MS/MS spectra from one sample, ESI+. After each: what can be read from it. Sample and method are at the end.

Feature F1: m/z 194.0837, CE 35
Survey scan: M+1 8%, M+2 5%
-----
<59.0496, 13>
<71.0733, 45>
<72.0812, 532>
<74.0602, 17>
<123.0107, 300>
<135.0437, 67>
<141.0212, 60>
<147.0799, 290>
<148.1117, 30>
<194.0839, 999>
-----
Ion formula probably C7H16NO3S+. RT 3.9 min.

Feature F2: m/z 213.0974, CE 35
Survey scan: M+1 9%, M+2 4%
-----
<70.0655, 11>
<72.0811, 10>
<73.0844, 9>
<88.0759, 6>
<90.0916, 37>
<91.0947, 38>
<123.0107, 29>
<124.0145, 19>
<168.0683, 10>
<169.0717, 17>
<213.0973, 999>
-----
Composition C7H18NO4S+; not identified further. Class: Organic sulfonic acids and derivatives. What was isolated is the M+1 isotope of that ion. RT 4.0 min.

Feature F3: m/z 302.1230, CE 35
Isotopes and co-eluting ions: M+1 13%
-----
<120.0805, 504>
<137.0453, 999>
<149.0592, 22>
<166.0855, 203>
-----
Ion formula probably C14H16N5O3+. A better scan would help confirm this. RT 4.3 min.

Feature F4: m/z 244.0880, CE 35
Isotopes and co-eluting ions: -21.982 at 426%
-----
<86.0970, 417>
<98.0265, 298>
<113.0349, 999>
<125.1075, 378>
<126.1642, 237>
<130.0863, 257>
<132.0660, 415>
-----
Low-mass fragments fit 125.1075 C7H13N2+. RT 4.4 min.

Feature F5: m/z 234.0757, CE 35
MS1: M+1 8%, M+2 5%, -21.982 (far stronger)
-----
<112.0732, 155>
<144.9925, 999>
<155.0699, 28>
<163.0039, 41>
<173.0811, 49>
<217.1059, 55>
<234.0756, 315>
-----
Tentatively C[N+](C)(CCO)CCCS(=O)(=O)[O-] (C7H17NO4S, [M+Na]+). Class: Organic sulfonic acids and derivatives. RT 5.1 min.
Ranked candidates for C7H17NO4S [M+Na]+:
  C[N+](C)(CCO)CCCS(=O)(=O)[O-], p=58%
  not listed, p=42%

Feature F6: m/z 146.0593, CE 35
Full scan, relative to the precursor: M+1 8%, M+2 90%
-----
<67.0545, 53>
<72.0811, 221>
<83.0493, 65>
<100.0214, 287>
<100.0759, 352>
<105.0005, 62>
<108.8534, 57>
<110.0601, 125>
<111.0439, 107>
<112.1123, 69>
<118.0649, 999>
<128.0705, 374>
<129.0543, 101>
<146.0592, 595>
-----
Precursor loses CO to 118.0649. Ion formula probably C9H8NO+. RT 5.2 min.

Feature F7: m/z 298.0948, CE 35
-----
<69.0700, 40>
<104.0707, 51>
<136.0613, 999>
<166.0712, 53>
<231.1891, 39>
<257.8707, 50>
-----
Ion formula probably C11H16N5O3S+. RT 5.4 min.
Ranked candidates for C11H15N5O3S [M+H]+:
  5'-methylthioadenosine, CSCC1OC(n2cnc3c(N)ncnc32)C(O)C1O, p=26%
  not listed, p=74%

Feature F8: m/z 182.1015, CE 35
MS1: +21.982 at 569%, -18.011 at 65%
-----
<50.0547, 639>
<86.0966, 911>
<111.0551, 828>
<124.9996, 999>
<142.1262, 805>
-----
Composition C6H16NO5+; not identified further. This ion alone may not settle the call. Some main peaks are unassigned, so the spectrum may be mixed. RT 5.5 min.

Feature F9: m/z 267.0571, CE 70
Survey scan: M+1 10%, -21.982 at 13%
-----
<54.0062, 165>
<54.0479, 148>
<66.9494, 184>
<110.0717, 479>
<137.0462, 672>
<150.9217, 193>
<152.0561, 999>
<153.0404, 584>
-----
Likely Pseudouridine, O=c1[nH]cc(C2OC(CO)C(O)C2O)c(=O)[nH]1 or a close isomer (C9H12N2O6, [M+Na]+). This ion alone may not settle the call. RT 5.7 min.

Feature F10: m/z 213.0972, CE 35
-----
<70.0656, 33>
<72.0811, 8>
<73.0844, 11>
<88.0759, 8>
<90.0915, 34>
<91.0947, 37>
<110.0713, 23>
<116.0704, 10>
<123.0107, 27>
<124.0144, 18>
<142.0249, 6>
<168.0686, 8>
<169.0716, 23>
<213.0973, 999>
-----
Composition C7H18NO4S+; not identified further. Class: Organic sulfonic acids and derivatives. What was isolated is the M+1 isotope of that ion. RT 5.8 min.

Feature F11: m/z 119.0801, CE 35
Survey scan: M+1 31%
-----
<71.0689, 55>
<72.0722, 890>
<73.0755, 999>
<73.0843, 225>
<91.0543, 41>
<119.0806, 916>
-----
Precursor loses CH2O2 to 73.0755. Low-mass fragments fit 73.0755 C3H9N2+. RT 5.9 min.

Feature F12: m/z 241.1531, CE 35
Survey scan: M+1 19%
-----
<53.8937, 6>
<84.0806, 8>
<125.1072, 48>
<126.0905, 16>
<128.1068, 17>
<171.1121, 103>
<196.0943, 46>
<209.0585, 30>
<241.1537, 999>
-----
Ion formula probably C12H21N2O3+. RT 6.0 min.

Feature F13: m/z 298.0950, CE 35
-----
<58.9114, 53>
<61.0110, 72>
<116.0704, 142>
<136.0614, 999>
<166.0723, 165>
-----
Tentatively 5'-methylthioadenosine, CSCC1OC(n2cnc3c(N)ncnc32)C(O)C1O (C11H15N5O3S, [M+H]+). Class: 5'-deoxyribonucleosides. RT 6.4 min.
Ranked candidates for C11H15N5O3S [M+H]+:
  5'-methylthioadenosine, CSCC1OC(n2cnc3c(N)ncnc32)C(O)C1O, p=66%
  CSC1C(O)C(CO)OC1n1cnc2c(N)ncnc21, p=6%
  not listed, p=28%

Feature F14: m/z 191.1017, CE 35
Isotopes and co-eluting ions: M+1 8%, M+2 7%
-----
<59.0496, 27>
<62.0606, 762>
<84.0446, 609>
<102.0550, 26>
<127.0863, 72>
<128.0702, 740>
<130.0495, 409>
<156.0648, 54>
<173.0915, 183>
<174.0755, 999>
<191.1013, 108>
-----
Precursor loses NH3 to 174.0755, H2O to 173.0915, C5H7NO3 to 62.0606. Tentatively n5-(2-hydroxyethyl)-l-glutamine, NC(CCC(=O)NCCO)C(=O)O (C7H14N2O4, [M+H]+). Class: Carboxylic acids and derivatives. RT 6.7 min.
Ranked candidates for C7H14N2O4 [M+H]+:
  n5-(2-hydroxyethyl)-l-glutamine, NC(CCC(=O)NCCO)C(=O)O, p=65%
  2-amino-5-(2-aminoethoxy)-5-oxopentanoic acid, NCCOC(=O)CCC(N)C(=O)O, p=12%
  not listed, p=23%

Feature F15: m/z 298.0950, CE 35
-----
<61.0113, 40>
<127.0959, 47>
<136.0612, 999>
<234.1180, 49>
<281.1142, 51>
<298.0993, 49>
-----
Ion formula probably C11H16N5O3S+. RT 6.8 min.

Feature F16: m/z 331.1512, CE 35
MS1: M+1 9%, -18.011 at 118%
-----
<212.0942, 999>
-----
Formula candidates: C13H24N4O4P+ 0.30. RT 7.0 min.

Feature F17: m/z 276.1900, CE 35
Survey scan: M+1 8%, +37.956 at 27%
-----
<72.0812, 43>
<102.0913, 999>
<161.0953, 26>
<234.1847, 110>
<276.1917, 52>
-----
Likely formula C12H25N3O4 ([M+H]+, ion C12H26N3O4+). Class: Carboxylic acids and derivatives. RT 7.0 min.

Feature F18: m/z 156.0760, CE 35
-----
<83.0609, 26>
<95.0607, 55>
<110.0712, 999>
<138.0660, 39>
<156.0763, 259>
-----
Precursor loses CH2O2 to 110.0712. Likely histidine, NC(Cc1c[nH]cn1)C(=O)O (C6H9N3O2, [M+H]+). Class: Carboxylic acids and derivatives. RT 7.1 min.
Ranked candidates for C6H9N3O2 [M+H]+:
  histidine, NC(Cc1c[nH]cn1)C(=O)O, p=90%
  not listed, p=10%

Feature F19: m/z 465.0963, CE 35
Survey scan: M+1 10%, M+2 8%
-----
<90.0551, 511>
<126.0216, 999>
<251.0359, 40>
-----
Low-mass fragments fit 90.0551 C3H8NO2+. Formula candidates: C19H22N4O6PS+ 0.48; C13H23N4NaO11P+ 0.46. RT 7.3 min.

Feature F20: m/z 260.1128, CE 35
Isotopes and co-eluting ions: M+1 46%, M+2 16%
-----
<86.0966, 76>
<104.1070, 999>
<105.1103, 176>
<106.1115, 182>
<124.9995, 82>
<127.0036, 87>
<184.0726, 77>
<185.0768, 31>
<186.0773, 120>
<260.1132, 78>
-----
Low-mass fragments fit 104.1070 C5H14NO+, 86.0966 C5H12N+. RT 7.3 min.

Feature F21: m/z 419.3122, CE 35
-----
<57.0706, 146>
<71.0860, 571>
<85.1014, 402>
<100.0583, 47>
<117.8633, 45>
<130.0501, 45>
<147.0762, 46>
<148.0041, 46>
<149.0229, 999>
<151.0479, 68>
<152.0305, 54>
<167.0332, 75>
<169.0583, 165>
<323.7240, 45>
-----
Ion formula probably C26H43O4+. The call may need more than this one scan. RT 7.4 min.
Ranked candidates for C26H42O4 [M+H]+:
  Diisononyl phthalate, CC(C)CCCCCCOC(=O)c1ccccc1C(=O)OCCCCCCC(C)C, p=16%
  Maxacalcitol, C=C1C(=CC=C2CCCC3(C)C2CCC3C(C)OCCC(C)(C)O)CC(O)CC1O, p=12%
  Bis(3,5,5-trimethylhexyl) phthalate, CC(CCOC(=O)c1ccccc1C(=O)OCCC(C)CC(C)(C)C)CC(C)(C)C, p=5%
  Dinonyl phthalate, CCCCCCCCCOC(=O)c1ccccc1C(=O)OCCCCCCCCC, p=4%
  not listed, p=63%

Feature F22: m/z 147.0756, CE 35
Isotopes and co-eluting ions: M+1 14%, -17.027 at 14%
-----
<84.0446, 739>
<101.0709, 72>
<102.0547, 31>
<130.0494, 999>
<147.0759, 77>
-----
Precursor loses NH3 to 130.0494. Likely Glutamine, NC(=O)CCC(N)C(=O)O (C5H10N2O3, [M+H]+). Class: Carboxylic acids and derivatives. RT 7.5 min.
Ranked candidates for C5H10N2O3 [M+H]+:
  Glutamine, NC(=O)CCC(N)C(=O)O, p=87%
  not listed, p=13%

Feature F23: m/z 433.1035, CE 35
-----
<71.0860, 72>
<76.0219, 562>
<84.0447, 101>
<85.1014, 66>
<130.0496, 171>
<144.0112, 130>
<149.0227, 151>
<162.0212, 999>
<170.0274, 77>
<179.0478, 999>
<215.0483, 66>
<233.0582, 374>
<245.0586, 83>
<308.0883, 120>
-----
Low-mass fragments fit 130.0496 C5H8NO3+, 84.0447 C4H6NO+, 71.0860 C5H11+. Formula candidates: C20H21N2O7S+ 0.17. RT 7.6 min.

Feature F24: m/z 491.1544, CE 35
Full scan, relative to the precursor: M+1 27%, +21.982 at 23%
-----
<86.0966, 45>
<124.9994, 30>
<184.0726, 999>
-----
Formula candidates: C23H28N2O8P+ 0.11. RT 7.9 min.

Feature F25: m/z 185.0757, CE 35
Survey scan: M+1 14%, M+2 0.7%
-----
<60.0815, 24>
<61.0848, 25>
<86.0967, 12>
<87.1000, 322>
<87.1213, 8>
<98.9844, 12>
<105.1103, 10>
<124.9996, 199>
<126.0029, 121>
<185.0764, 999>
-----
Precursor loses C3H9N to 126.0029, H3PO4 to 87.1000. Composition C5H15NO4P+; not identified further. What was isolated is the M+1 isotope of that ion. RT 8.1 min.

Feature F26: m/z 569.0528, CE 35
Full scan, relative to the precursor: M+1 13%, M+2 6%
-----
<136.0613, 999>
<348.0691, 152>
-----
Likely formula C12H20N5O14P3 ([M+NH4]+, ion C12H24N6O14P3+). Class: Purine nucleotides. RT 8.7 min.
Ranked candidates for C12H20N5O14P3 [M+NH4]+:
  Nc1ncnc2c1ncn2C1OC(COP(=O)(O)OP(=O)(O)OP(=O)(O)OCCO)C(O)C1O (in silico), p=13%
  not listed, p=87%

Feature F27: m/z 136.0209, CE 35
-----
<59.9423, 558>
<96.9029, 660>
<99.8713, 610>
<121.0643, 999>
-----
Ion formula probably C7H6NS+. Some main peaks are unassigned, so the spectrum may be mixed. The spectrum may be mixed. RT 9.2 min.

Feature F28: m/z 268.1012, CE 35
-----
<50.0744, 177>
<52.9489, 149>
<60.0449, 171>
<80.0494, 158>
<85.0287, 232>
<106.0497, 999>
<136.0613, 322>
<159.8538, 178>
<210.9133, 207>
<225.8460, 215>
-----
Precursor loses C5H8O4 to 136.0613, C6H10O5 to 106.0497. Likely formula C9H17NO8 ([M+H]+, ion C9H18NO8+). A better scan would help confirm this. RT 9.2 min.
Ranked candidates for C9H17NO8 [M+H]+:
  O-(alpha-mannosyl)-serine, NC(COC1OC(CO)C(O)C(O)C1O)C(=O)O, p=13%
  O=C(O)C(CO)NC1OC(CO)C(O)C(O)C1O, p=13%
  not listed, p=74%

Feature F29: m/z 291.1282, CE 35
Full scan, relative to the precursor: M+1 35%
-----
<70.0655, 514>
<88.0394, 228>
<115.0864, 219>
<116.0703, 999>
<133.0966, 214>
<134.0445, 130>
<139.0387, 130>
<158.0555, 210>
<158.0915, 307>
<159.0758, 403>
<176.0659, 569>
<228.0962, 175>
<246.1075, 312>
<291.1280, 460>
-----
Precursor loses CH3NO to 246.1075. Low-mass fragments fit 159.0758 C6H11N2O3+, 116.0703 C5H10NO2+, 70.0655 C4H8N+. RT 9.4 min.

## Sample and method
Species: Mus musculus
MS platform: Thermo Q Exactive Orbitrap
Material: fetal brain
Health: normal pregnancy (euglycemic)
Time: embryonic day 18
Genotype: wild type dam
Treatment: 13C-glucose infusion of dam for 3 hours
Data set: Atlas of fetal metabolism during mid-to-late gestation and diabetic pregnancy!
